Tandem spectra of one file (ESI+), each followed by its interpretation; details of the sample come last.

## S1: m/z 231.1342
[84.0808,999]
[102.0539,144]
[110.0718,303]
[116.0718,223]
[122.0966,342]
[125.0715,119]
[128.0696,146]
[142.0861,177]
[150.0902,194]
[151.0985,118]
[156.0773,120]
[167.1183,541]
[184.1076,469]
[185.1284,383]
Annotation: C10H19N2O4+; most likely C10H18N2O4 as [M+H]+. No structure assigned. A better scan would help confirm this. RT 0.4 min.
Assigned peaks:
  84.0808 C5H10N+
  102.0539 C4H8NO2+
  116.0718 C5H10NO2+
  122.0966 C8H12N+
  125.0715 C6H9N2O+
  128.0696 C6H10NO2+
  142.0861 C7H12NO2+
  150.0902 C9H12NO+
  167.1183 C9H15N2O+
  185.1284 C9H17N2O2+

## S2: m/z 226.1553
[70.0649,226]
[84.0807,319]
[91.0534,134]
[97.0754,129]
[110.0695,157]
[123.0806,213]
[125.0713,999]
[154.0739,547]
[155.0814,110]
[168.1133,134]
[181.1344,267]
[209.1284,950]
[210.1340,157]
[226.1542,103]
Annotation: C11H20N3O2+; most likely C11H19N3O2 as [M+H]+. No structure assigned. A better scan would help confirm this. RT 0.5 min.
Possible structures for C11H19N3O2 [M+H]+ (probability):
  NCCCCC1NC(=O)C2CCCN2C1=O 0.30
  other 0.70
Assigned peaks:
  70.0649 C4H8N+
  84.0807 C5H10N+
  91.0534 C7H7+
  97.0754 C5H9N2+
  110.0695 C5H8N3+
  125.0713 C6H9N2O+
  155.0814 C7H11N2O2+
  168.1133 C8H14N3O+
  181.1344 C10H17N2O+
  209.1284 C11H17N2O2+
  226.1542 C11H20N3O2+ precursor

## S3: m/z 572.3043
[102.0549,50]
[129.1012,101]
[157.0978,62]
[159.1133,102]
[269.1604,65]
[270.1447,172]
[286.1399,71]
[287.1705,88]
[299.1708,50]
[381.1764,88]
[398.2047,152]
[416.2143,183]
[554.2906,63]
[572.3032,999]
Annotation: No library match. No confident formula. Losses from the precursor: H2O to 554.2906. By mass alone: 102.0549 C4H8NO2+. RT 0.5 min.

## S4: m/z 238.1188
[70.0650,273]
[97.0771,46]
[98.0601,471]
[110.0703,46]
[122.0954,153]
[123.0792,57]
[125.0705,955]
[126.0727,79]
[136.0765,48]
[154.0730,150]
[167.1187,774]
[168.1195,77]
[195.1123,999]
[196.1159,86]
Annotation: Tentative composition C11H16N3O3+. RT 0.6 min.
Assigned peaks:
  70.0650 C4H8N+
  97.0771 C5H9N2+
  98.0601 C5H8NO+
  110.0703 C5H8N3+
  122.0954 C8H12N+
  125.0705 C6H9N2O+
  136.0765 C8H10NO+
  167.1187 C9H15N2O+
  195.1123 C10H15N2O2+

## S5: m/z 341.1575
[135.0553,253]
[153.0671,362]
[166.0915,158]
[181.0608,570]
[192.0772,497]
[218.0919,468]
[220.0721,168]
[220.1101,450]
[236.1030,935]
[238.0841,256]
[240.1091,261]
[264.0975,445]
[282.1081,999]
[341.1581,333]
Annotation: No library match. No confident formula. RT 0.7 min.

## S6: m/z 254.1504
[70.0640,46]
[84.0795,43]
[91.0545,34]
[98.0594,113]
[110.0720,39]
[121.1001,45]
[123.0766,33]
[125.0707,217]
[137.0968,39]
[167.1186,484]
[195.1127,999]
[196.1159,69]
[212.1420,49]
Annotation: C12H20N3O3+; most likely C12H19N3O3 as [M+H]+. No structure assigned. A better scan would help confirm this. RT 0.8 min.
Possible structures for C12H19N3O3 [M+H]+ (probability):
  CC(=O)NCCCC1NC(=O)C2CCCN2C1=O (in silico) 0.19
  other 0.81
Assigned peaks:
  70.0640 C4H8N+
  84.0795 C5H10N+
  98.0594 C5H8NO+
  121.1001 C9H13+
  125.0707 C6H9N2O+
  167.1186 C9H15N2O+
  195.1127 C10H15N2O2+

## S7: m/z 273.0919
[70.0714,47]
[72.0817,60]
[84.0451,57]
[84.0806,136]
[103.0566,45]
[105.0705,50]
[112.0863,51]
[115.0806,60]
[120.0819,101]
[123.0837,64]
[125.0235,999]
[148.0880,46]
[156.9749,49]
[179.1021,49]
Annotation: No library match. No confident formula. By mass alone: 84.0806 C5H10N+, 84.0451 C4H6NO+, 72.0817 C4H10N+. RT 1.0 min.

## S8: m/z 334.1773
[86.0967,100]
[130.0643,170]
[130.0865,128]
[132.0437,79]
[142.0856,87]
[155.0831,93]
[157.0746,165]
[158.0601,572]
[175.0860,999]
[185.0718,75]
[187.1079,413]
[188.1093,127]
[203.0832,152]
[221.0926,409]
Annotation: C17H24N3O4+; most likely C17H23N3O4 as [M+H]+. No structure assigned. RT 1.1 min.
Possible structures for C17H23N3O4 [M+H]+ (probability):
  CC(C)CC(NC(=O)C(N)CC1C(=O)Nc2ccccc21)C(=O)O 0.11
  CC(C)CC(N)C(=O)NC(CC1C(=O)Nc2ccccc21)C(=O)O (in silico) 0.04
  other 0.85
Assigned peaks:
  86.0967 C5H12N+
  130.0643 C9H8N+
  130.0865 C6H12NO2+
  132.0437 C8H6NO+
  142.0856 C7H12NO2+
  155.0831 C12H11+
  157.0746 C10H9N2+
  158.0601 C10H8NO+
  175.0860 C10H11N2O+
  185.0718 C11H9N2O+
  187.1079 C8H15N2O3+
  203.0832 C16H11+
  221.0926 C11H13N2O3+

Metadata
Organism: Homo sapiens
MS platform: maXis
Study design: Untargeted LC-MS/MS of human fecal swab extracts to test swab collection and wash extraction for a feeding study. Samples are fecal swabs, run with extraction blanks and standard mixes.
Extract: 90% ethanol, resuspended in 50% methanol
Material: feces (swab extract)
Method: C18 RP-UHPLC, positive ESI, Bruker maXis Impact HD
Dataset: feeding study
Repository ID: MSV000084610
